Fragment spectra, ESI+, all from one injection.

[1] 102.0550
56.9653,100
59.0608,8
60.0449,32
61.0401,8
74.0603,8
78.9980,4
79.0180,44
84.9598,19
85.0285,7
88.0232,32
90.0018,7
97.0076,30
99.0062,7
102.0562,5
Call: Best ion formula, uncertain: C4H8NO2+. Much of the strong signal is not assigned to this ion. tR 8.6 min.

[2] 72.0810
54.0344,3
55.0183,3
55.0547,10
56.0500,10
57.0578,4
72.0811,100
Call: C4H10N+; most likely C4H9N as [M+H]+. No structure assigned. Estimated probability 0.91. tR 6.1 min.
Peaks:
- 72.0811 C4H10N+ precursor
- 56.0500 C3H6N+ (loss of CH4)
- 55.0547 C4H7+ (loss of NH3)
Chance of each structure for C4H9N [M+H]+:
- Pyrrolidine, C1CCNC1 (0.43)
- 3-Buten-1-amine, C=CCCN (0.08)
- cyclopropyl(methanidyl)azanium, [CH2-][NH2+]C1CC1 (0.03)
- none of these (0.46)

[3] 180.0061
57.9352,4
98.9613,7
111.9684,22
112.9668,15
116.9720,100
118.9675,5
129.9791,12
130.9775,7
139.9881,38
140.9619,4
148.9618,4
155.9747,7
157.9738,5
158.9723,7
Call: Reads as inorganic or metal-containing ion. Estimated probability 0.80. tR 7.8 min.

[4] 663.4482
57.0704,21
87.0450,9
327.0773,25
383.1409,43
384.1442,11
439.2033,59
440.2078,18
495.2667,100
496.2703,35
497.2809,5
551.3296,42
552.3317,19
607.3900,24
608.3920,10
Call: Likely Tris(2,4-di-tert-butylphenyl)phosphate, CC(C)(C)c1ccc(OP(=O)(Oc2ccc(C(C)(C)C)cc2C(C)(C)C)Oc2ccc(C(C)(C)C)cc2C(C)(C)C)c(C(C)(C)C)c1 (C42H63O4P, [M+H]+). Likely class: Organic phosphoric acids and derivatives. Estimated probability 0.82. tR 7.7 min.
Peaks:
- 607.3900 C38H56O4P+ (loss of C4H8)
- 551.3296 C34H48O4P+
- 497.2809 C30H42O4P+
- 495.2667 C30H40O4P+
- 439.2033 C26H32O4P+
- 383.1409 C22H24O4P+
- 327.0773 C18H16O4P+
- 57.0704 C4H9+ (piece *C(C)(C)C)
Chance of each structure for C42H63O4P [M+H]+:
- Tris(2,4-di-tert-butylphenyl)phosphate, CC(C)(C)c1ccc(OP(=O)(Oc2ccc(C(C)(C)C)cc2C(C)(C)C)Oc2ccc(C(C)(C)C)cc2C(C)(C)C)c(C(C)(C)C)c1 (0.82)
- none of these (0.18)

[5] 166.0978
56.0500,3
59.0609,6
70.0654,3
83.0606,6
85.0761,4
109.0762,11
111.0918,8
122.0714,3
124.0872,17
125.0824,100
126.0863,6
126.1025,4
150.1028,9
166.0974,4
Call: Best ion formula, uncertain: C8H12N3O+. This ion alone may not settle the call. tR 5.7 min.

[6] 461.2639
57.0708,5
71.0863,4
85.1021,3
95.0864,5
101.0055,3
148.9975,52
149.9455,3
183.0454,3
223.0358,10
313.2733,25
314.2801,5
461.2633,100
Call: [M+Na]+ of C21H43O7P; a weak lead is CCCCCCCCCCCCCCCC(=O)OCC(O)COP(=O)(O)OCC or something close to it. Likely class: Glycerophospholipids. Estimated probability 0.53. tR 7.2 min.
Peaks:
- 461.2633 C21H43NaO7P+ precursor
- 313.2733 C19H37O3+
- 148.9975 C2H7NaO4P+
- 95.0864 C7H11+
- 85.1021 C6H13+
- 71.0863 C5H11+
- 57.0708 C4H9+
Chance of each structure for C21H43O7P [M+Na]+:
- CCCCCCCCCCCCCCCC(=O)OCC(O)COP(=O)(O)OCC (0.53)
- CCCCCCCCCCCCCCCC(=O)OCC(O)COP(=O)(OC)OC (0.24)
- none of these (0.23)

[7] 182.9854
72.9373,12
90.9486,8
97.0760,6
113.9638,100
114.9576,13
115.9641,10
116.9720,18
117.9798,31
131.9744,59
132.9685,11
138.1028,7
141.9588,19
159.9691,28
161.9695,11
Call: Reads as inorganic or metal-containing ion. Estimated probability 0.80. tR 6.0 min.

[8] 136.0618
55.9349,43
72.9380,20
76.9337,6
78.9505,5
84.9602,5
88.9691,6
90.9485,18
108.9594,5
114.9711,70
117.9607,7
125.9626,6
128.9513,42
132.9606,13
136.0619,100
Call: Best ion formula, uncertain: C5H6N5+. This spectrum alone may not be enough to confirm it. Much of the strong signal is not assigned to this ion. tR 8.4 min.

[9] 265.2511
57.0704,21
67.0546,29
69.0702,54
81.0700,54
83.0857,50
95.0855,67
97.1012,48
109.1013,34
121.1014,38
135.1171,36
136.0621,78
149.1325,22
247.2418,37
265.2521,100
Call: Composition C18H33O+; not identified further. Likely class: Fatty Acyls. Estimated probability 1.00. tR 5.9 min.
Peaks:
- 265.2521 C18H33O+ precursor
- 247.2418 C18H31+ (loss of H2O)
- 149.1325 C11H17+
- 135.1171 C10H15+
- 121.1014 C9H13+
- 109.1013 C8H13+
- 97.1012 C7H13+
- 95.0855 C7H11+
- 83.0857 C6H11+
- 81.0700 C6H9+
- 69.0702 C5H9+
- 67.0546 C5H7+
- 57.0704 C4H9+

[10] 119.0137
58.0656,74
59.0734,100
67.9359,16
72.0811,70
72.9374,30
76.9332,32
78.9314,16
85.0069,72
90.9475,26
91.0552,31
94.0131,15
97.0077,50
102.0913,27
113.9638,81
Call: Not annotated. tR 8.3 min.

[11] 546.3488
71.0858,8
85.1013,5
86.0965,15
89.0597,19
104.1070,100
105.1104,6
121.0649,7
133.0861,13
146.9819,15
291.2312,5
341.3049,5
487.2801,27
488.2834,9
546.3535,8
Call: Tentatively the lipid LPC 18:0 (C26H54NO7P, [M+Na]+). Estimated probability 0.59. tR 5.5 min.
Peaks:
- 546.3535 C26H54NNaO7P+ precursor
- 487.2801 C23H45NaO7P+ (loss of C3H9N)
- 341.3049 C21H41O3+
- 146.9819 C2H5NaO4P+
- 121.0649 C8H9O+
- 104.1070 C5H14NO+
- 86.0965 C5H12N+
- 85.1013 C6H13+
- 71.0858 C5H11+

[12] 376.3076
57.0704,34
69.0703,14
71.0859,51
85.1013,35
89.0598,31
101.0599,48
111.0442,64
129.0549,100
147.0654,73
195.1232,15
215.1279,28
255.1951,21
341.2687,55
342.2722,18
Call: C20H42NO5+; most likely C20H38O5 as [M+NH4]+. No structure assigned. This scan alone may not settle the call. Estimated probability 0.78. tR 5.6 min.
Peaks:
- 341.2687 C20H37O4+ (loss of H2O + NH3)
- 195.1232 C8H19O5+
- 147.0654 C6H11O4+
- 129.0549 C6H9O3+
- 111.0442 C6H7O2+
- 101.0599 C5H9O2+
- 85.1013 C6H13+
- 71.0859 C5H11+
- 69.0703 C5H9+
- 57.0704 C4H9+

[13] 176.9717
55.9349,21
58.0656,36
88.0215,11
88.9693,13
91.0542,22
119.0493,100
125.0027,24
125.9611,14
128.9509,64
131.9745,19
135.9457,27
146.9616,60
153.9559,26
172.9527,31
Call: Reads as inorganic or metal-containing ion. Estimated probability 0.80. tR 8.6 min.

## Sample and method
Organism: Mus musculus
MS platform: Q-Exactive
Preparation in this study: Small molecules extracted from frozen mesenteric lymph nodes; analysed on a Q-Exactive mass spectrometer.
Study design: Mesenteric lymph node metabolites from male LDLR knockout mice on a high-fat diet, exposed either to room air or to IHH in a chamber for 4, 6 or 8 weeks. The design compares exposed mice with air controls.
Time: 8 weeks
Latitude and longitude as deposited: 32.84 N, 117.26 W
Material: mesenteric lymph node
Genotype: LDLR knockout
Treatment: room air control
Medium: high-fat diet
Study: Mouse Mesenteric Lymph Node Metabolites
